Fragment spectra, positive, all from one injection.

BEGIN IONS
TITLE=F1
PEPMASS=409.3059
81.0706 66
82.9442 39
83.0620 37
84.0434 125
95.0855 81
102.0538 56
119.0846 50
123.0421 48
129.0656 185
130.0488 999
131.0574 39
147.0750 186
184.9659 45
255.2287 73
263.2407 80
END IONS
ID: Tentatively the lipid FA 18:2 amide of glutamine (C23H40N2O4, [M+H]+). Estimated probability 0.53. Eluted at 6.7 min.

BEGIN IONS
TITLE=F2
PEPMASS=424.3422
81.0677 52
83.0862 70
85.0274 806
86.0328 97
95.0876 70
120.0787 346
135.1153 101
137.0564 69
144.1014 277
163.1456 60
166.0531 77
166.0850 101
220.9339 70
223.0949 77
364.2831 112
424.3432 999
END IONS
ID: Low-mass fragments fit 144.1014 C7H14NO2+, 135.1153 C10H15+, 85.0274 C4H5O2+. No confident formula. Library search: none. Eluted at 6.7 min.

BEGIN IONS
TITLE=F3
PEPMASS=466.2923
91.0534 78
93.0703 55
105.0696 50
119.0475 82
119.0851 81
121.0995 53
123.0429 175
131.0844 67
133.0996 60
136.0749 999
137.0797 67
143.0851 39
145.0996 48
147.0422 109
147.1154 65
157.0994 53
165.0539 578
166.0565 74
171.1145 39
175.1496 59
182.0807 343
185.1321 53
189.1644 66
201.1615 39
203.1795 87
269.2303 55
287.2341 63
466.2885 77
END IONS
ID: Probably FA 20:5 amide of tyrosine, C29H39NO4, as [M+H]+. Estimated probability 0.75. Eluted at 7.3 min.

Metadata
Source: Mus musculus
Acquired on: maXis
Study design: Mice on normal chow or a protein restricted diet were gavaged with one of three isotopically labeled conjugated bile acids (Leu-CA, Phe-CA, Tyr-CA). Liver, small intestine and colon were extracted and analysed by LC-MS/MS to follow bile acid metabolism across tissues and diets.
Preparation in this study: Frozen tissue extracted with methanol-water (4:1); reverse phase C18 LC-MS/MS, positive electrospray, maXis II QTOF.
This injection: extract: methanol-water (4:1); medium: protein restricted; sex: female; material: small intestine; latitude and longitude as deposited: 32.88 N, 117.23 W; treatment: gavage of labeled Phe-CA; method: C18 reverse phase, ESI positive, maXis II
Dataset: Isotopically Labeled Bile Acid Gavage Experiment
